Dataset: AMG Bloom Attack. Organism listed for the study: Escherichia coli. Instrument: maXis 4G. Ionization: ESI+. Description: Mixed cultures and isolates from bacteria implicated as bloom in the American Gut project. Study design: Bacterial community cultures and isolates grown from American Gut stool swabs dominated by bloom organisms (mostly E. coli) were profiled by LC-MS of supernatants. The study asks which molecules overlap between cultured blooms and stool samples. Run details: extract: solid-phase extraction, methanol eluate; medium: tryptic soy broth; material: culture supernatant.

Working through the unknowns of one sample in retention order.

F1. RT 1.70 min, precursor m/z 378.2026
- 84.0821 2
- 91.0516 3
- 116.0701 61 = C5H10NO2+
- 117.0783 4
- 119.0499 9 = C8H7O+
- 136.0754 100 = C8H10NO+
- 137.0774 6
- 190.1235 3
- 215.1414 5 = C15H19O+
- 235.1444 56 = C13H19N2O2+
- 236.1465 5
- 263.1389 22 = C14H19N2O3+
- 264.1469 4
- 271.0688 3
- 315.0685 8
Assignment: [M+H]+ of C19H27N3O5; a weak lead is Tyr-Val-Pro, CC(C)C(NC(=O)C(N)Cc1ccc(O)cc1)C(=O)N1CCCC1C(=O)O or something close to it. Class: Carboxylic acids and derivatives. Estimated probability 0.52.
Structure candidates for C19H27N3O5 [M+H]+, most likely first: Val-Tyr-Pro, CC(C)C(N)C(=O)NC(Cc1ccc(O)cc1)C(=O)N1CCCC1C(=O)O, p=27%; Tyr-Val-Pro, CC(C)C(NC(=O)C(N)Cc1ccc(O)cc1)C(=O)N1CCCC1C(=O)O, p=20%; not listed, p=53%

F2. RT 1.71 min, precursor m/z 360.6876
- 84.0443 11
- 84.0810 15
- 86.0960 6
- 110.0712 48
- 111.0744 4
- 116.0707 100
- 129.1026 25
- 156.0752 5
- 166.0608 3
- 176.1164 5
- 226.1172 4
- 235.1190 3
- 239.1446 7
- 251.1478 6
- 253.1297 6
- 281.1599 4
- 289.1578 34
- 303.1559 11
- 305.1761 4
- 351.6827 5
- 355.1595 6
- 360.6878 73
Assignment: By mass alone: 116.0707 C5H10NO2+, 86.0960 C5H12N+, 84.0810 C5H10N+.

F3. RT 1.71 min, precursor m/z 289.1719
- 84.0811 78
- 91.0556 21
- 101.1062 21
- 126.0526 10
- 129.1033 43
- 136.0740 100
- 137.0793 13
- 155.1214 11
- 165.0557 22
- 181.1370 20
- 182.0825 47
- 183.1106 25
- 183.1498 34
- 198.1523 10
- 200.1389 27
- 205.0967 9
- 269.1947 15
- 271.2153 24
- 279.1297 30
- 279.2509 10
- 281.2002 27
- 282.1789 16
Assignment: By mass alone: 129.1033 C6H13N2O+, 101.1062 C5H13N2+, 84.0811 C5H10N+.

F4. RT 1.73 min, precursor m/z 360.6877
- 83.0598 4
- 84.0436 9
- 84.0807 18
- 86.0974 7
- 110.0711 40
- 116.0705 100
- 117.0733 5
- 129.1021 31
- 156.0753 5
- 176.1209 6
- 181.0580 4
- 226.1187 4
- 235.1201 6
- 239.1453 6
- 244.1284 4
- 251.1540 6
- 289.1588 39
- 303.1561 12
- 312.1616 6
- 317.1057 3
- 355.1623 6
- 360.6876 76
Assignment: By mass alone: 116.0705 C5H10NO2+, 86.0974 C5H12N+, 84.0807 C5H10N+.

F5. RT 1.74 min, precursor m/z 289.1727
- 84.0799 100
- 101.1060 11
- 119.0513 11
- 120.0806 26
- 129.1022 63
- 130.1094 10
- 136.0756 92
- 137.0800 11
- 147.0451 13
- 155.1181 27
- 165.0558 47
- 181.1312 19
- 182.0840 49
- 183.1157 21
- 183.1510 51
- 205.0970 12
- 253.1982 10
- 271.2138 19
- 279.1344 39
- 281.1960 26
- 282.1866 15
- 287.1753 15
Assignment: By mass alone: 101.1060 C5H13N2+, 84.0799 C5H10N+.

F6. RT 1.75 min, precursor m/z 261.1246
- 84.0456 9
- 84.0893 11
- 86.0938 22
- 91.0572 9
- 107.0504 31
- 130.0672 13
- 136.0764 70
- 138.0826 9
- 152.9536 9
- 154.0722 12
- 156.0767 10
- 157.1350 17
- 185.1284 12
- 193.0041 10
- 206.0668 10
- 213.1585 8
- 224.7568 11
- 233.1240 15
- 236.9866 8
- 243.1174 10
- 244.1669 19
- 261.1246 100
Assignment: [M+H]+ of C14H16N2O3; a weak lead is cyclo(tyrosyl-prolyl), O=C1NC(Cc2ccc(O)cc2)C(=O)N2CCCC12 or something close to it.

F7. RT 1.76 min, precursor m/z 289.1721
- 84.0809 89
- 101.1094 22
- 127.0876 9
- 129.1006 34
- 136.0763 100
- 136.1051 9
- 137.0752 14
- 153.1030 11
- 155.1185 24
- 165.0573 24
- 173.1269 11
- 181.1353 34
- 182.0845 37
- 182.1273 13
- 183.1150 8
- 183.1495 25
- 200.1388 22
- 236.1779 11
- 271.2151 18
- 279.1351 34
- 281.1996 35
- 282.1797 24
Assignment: Tentative formulas, best first: C17H22FN2O+ 0.30. By mass alone: 127.0876 C6H11N2O+, 84.0809 C5H10N+.

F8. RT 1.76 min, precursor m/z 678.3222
- 86.0990 4
- 130.0459 5
- 147.0775 14 = C5H11N2O3+
- 165.0783 15
- 179.0932 7 = C8H11N4O+
- 189.0871 5
- 190.0607 10 = C9H8N3O2+
- 193.0756 15 = C13H9N2+
- 207.0892 16
- 235.0847 80
- 236.0866 12
- 244.1288 50
- 245.1349 7
- 286.0933 5
- 294.1245 19
- 304.1059 38
- 305.1068 8
- 322.1169 49
- 323.1164 11
- 435.2011 37
- 436.2016 6
- 678.3222 100 = precursor
Assignment: Best ion formula, uncertain: C29H44N9O10+. Estimated probability 0.84.
